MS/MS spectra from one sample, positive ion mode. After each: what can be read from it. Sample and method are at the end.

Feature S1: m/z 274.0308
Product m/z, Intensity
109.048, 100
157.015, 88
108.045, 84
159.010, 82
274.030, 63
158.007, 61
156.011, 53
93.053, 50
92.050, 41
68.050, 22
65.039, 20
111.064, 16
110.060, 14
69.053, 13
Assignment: Fragments with one fitting formula: 108.045 C6H6NO+, 92.050 C6H6N+, 68.050 C4H6N+, 65.039 C5H5+. No formula scored well. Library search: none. RT = 2.5 min

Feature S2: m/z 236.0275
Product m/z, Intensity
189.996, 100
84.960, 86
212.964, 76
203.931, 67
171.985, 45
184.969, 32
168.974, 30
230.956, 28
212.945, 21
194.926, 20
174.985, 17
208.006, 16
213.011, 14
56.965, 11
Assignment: Reads as inorganic or metal-containing ion. Estimated probability 0.80. RT = 2.6 min

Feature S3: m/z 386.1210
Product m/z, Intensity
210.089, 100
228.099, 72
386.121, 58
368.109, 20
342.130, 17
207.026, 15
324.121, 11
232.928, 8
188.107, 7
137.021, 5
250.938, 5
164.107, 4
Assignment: Best ion formula, uncertain: C18H21NNaO7+. Estimated probability 0.71. RT = 2.6 min.
Peak assignments: 137.021 C5H6NaO3+ | 164.107 C10H14NO+ | 188.107 C12H14NO+ | 207.026 C8H8NaO5+ | 210.089 C12H13NNaO+ | 228.099 C12H15NNaO2+ | 324.121 C17H19NNaO4+ (loss of CH2O3) | 342.130 C17H21NNaO5+ (loss of CO2) | 386.121 precursor

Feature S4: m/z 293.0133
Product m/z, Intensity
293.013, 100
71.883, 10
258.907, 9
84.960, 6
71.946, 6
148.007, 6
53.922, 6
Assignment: Ion formula C9H10N4NaO2S2+; adduct and structure open. Another ion of the same compound would help confirm this. RT = 2.8 min

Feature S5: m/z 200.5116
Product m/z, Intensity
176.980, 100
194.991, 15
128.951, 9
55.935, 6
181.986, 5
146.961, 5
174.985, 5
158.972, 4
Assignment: Reads as inorganic or metal-containing ion. Estimated probability 0.80. RT = 2.9 min

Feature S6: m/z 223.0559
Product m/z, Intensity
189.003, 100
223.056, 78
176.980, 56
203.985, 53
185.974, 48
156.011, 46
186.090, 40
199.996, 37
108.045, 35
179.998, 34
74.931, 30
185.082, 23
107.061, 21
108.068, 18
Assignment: Best ion formula, uncertain: C10H10ClN4+. What was isolated is the M+2 isotope of that ion. RT = 2.9 min

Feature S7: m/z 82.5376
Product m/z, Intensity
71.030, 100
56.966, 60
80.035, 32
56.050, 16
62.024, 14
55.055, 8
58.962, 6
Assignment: No formula scored well. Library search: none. RT = 2.9 min

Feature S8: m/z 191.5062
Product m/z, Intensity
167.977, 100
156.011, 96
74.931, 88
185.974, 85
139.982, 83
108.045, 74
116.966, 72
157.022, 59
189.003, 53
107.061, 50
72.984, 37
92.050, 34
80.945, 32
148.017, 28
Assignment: No formula scored well. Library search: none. RT = 2.9 min

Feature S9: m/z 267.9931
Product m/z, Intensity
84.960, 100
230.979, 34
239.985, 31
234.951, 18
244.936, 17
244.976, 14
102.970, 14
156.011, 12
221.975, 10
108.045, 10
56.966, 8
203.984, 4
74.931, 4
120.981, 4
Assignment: Reads as inorganic or metal-containing ion. Estimated probability 0.80. RT = 2.9 min

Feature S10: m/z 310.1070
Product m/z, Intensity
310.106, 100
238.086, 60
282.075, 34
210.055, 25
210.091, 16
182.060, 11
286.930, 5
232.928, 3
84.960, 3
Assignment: Best ion formula, uncertain: C18H16NO4+. Estimated probability 0.58. RT = 3.0 min.
Peak assignments: 182.060 C12H8NO+ | 210.055 C13H8NO2+ | 238.086 C15H12NO2+ (loss of C3H4O2) | 282.075 C16H12NO4+ (loss of C2H4) | 310.106 precursor

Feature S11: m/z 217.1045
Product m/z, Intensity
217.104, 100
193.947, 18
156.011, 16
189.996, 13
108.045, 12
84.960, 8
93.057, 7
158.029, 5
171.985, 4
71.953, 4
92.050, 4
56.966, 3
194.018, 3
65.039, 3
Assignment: Reads as inorganic or metal-containing ion. This scan alone may not settle the call. Estimated probability 0.78. RT = 3.0 min

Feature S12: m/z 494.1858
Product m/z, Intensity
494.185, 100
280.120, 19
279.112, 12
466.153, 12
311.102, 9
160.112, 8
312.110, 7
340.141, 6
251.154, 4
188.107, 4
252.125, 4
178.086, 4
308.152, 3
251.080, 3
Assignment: Best ion formula, uncertain: C25H28N5O4S+. Estimated probability 0.56. RT = 3.0 min.
Peak assignments: 160.112 C11H14N+ | 178.086 C10H12NO2+ | 188.107 C12H14NO+ | 251.080 C13H9N5O+• | 252.125 C14H14N5+ | 280.120 C15H14N5O+ | 311.102 C17H15N2O4+ | 312.110 C15H14N5O3+ | 340.141 C17H18N5O3+ | 466.153 C23H24N5O4S+ (loss of C2H4) | 494.185 precursor
Possible structures for C25H27N5O4S [M+H]+ (probability): CCN(CC)c1ccc2cc(Nc3ccc(S(=O)(=O)Nc4nc(C)cc(C)n4)cc3)c(=O)oc2c1 (in silico), p=11% | not listed, p=89%

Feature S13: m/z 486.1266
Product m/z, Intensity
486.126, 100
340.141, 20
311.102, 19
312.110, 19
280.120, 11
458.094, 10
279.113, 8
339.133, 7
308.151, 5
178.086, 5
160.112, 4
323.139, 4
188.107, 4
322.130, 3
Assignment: Fragments with one fitting formula: 160.112 C11H14N+. No formula scored well. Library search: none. RT = 3.3 min

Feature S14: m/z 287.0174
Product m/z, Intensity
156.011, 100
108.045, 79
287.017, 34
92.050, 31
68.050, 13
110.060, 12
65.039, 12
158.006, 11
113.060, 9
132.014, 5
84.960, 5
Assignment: Fragments with one fitting formula: 110.060 C6H8NO+, 108.045 C6H6NO+, 68.050 C4H6N+, 65.039 C5H5+. No formula scored well. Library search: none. RT = 3.3 min

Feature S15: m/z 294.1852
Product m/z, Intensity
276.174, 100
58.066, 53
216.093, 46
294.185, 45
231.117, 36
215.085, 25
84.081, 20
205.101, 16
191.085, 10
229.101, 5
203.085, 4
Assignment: [M+H]+ of C20H23NO; a weak lead is E-10-Hydroxyamitriptyline, CN(C)CCC=C1c2ccccc2CC(O)c2ccccc21 or something close to it. Class: Dibenzocycloheptenes. Estimated probability 0.51. RT = 3.5 min.
Peak assignments: 58.066 C3H8N+ | 84.081 C5H10N+ | 205.101 C16H13+ (loss of C4H11NO) | 216.093 C17H12+• | 231.117 C18H15+ (loss of C2H9NO) | 276.174 C20H22N+ (loss of H2O) | 294.185 precursor
Possible structures for C20H23NO [M+H]+ (probability): E-10-Hydroxyamitriptyline, CN(C)CCC=C1c2ccccc2CC(O)c2ccccc21, p=39% | CN(C)CCCC1(O)c2ccccc2C=Cc2ccccc21, p=7% | not listed, p=54%

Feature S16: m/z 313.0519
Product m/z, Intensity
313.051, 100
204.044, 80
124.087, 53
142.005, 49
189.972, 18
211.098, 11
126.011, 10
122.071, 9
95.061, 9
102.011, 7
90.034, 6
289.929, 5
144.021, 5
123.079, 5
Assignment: Ion formula C12H14ClN4O2S+; adduct and structure open. Class: Benzene and substituted derivatives. Estimated probability 0.99. RT = 3.6 min.
Peak assignments: 90.034 C6H4N+ | 95.061 C5H7N2+ | 102.011 C4H5ClN+ | 122.071 C6H8N3+ | 124.087 C6H10N3+ | 126.011 C6H5ClN+ | 142.005 C6H5ClNO+ | 144.021 C6H7ClNO+ | 189.972 C6H5ClNO2S+ | 211.098 C12H11N4+ | 313.051 precursor

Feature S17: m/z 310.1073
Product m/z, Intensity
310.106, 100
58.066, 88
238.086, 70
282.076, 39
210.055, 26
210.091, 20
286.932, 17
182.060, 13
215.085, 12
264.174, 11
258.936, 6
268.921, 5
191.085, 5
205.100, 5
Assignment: Neutral losses: C2H4 to 282.076. Tentative formulas, best first: C18H16NO4+ (score 0.86, explains 60%). Top candidate: [M+H]+ of C18H15NO4. Assuming C18H16NO4+: assigned ions: 282.076 C16H12NO4+, 238.086 C15H12NO2+, 215.085 C17H11+, 210.091 C14H12NO+, 210.055 C13H8NO2+, 191.085 C15H11+, 182.060 C12H8NO+, 58.066 C3H8N+. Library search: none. RT = 3.7 min

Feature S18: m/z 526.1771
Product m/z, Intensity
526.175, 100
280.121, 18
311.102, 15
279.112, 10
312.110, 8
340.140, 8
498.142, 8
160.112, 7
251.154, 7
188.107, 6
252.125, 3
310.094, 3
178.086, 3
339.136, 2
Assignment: Fragments with one fitting formula: 160.112 C11H14N+. No formula scored well. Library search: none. RT = 3.8 min

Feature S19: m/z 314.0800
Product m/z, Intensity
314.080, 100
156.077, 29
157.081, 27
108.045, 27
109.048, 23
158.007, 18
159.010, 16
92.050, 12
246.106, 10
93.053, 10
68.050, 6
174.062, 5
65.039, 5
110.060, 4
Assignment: Fragments with one fitting formula: 156.077 C6H10N3O2+, 110.060 C6H8NO+, 108.045 C6H6NO+, 92.050 C6H6N+, 68.050 C4H6N+, 65.039 C5H5+. No formula scored well. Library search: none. RT = 3.8 min

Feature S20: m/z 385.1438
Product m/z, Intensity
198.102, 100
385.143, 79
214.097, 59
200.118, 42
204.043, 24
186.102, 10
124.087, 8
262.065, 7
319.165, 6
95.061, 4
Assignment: C18H21N6O2S+; most likely C18H20N6O2S as [M+H]+. No structure assigned. Class: Benzene and substituted derivatives. Estimated probability 0.97. RT = 4.3 min.
Peak assignments: 95.061 C5H7N2+ | 124.087 C6H10N3+ | 186.102 C11H12N3+ | 200.118 C12H14N3+ | 214.097 C12H12N3O+ | 262.065 C12H12N3O2S+ | 385.143 precursor
Possible structures for C18H20N6O2S [M+H]+ (probability): Cc1cc(C)nc(Nc2ccc(S(=O)(=O)Nc3nc(C)cc(C)n3)cc2)n1 (in silico), p=23% | not listed, p=77%

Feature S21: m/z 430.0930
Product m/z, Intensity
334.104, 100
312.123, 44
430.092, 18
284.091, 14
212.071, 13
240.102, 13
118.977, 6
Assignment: Best ion formula, uncertain: C19H21NNaO7S+. Estimated probability 0.61. RT = 4.4 min.
Peak assignments: 118.977 CH4NaO3S+ | 212.071 C13H10NO2+ | 240.102 C15H14NO2+ | 284.091 C16H14NO4+ | 312.123 C18H18NO4+ | 334.104 C18H17NNaO4+ (loss of CH4O3S) | 430.092 precursor

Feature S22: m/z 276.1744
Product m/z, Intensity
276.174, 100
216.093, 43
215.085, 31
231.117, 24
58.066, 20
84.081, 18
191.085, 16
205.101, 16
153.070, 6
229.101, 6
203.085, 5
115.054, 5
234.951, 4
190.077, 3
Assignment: Likely cyclobenzaprine, CN(C)CCC=C1c2ccccc2C=Cc2ccccc21 (C20H21N, [M+H]+). Estimated probability 0.76. RT = 4.4 min.
Peak assignments: 58.066 C3H8N+ dimethyliminium | 84.081 C5H10N+ | 115.054 C9H7+ | 153.070 C12H9+ | 191.085 C15H11+ (loss of C5H11N) | 203.085 C16H11+ (*C=C1c2ccccc2C=Cc2ccccc21) | 205.101 C16H13+ (*C=C1c2ccccc2C=Cc2ccccc21) | 216.093 C17H12+• | 231.117 C18H15+ (loss of C2H7N) | 276.174 precursor
Possible structures for C20H21N [M+H]+ (probability): cyclobenzaprine, CN(C)CCC=C1c2ccccc2C=Cc2ccccc21, p=76% | not listed, p=24%

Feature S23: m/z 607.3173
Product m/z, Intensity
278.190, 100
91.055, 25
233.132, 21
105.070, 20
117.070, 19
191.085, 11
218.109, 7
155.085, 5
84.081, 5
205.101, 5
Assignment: Fragments with one fitting formula: 155.085 C12H11+, 117.070 C9H9+, 105.070 C8H9+, 91.055 C7H7+, 84.081 C5H10N+. Commonly read as 91.055 (benzyl or tropylium), though other structures fit. No formula scored well. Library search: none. RT = 4.5 min

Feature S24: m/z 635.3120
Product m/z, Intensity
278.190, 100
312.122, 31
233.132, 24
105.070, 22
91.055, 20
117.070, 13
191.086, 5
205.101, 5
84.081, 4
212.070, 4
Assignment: Fragments with one fitting formula: 117.070 C9H9+, 105.070 C8H9+, 91.055 C7H7+. Commonly read as 91.055 (benzyl or tropylium), though other structures fit. No formula scored well. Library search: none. RT = 4.5 min

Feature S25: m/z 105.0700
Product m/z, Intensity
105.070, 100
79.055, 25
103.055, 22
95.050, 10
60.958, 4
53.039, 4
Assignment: Ion formula C8H9+; adduct and structure open. RT = 4.5 min

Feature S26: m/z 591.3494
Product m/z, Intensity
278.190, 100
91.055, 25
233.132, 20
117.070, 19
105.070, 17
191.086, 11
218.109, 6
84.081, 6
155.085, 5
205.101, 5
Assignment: Fragments with one fitting formula: 117.070 C9H9+, 105.070 C8H9+, 91.055 C7H7+, 84.081 C5H10N+. Commonly read as 91.055 (benzyl or tropylium), though other structures fit. Tentative formulas, best first: C28H51N2O11+ (score 0.16, explains 98%). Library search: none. RT = 4.5 min

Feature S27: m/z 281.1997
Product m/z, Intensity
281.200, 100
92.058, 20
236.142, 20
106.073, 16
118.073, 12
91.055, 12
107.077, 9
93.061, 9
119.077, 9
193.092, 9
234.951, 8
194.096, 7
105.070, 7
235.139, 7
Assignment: Neutral losses: C2H7N to 236.142. Fragments with one fitting formula: 105.070 C8H9+, 91.055 C7H7+. Commonly read as 91.055 (benzyl or tropylium), though other structures fit. No formula scored well. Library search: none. RT = 4.5 min

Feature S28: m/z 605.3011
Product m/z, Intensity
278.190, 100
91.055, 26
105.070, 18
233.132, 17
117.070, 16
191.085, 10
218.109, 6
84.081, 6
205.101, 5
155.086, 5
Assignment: Fragments with one fitting formula: 117.070 C9H9+, 105.070 C8H9+, 91.055 C7H7+, 84.081 C5H10N+. Commonly read as 91.055 (benzyl or tropylium), though other structures fit. Tentative formulas, best first: C38H41N2O5+ (score 0.25, explains 100%). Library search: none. RT = 4.5 min

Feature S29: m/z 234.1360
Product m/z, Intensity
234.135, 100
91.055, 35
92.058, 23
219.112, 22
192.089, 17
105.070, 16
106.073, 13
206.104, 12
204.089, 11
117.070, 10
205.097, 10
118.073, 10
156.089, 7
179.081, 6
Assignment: Ion formula C18H17+; adduct and structure open. What was isolated is the M+1 isotope of that ion. RT = 4.5 min

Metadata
Instrument: Q Exactive Plus
Extract: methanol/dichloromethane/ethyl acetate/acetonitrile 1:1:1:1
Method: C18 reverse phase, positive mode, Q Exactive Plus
Run type: standard
Dataset: Universtiy of Oklahoma USA soils 2019
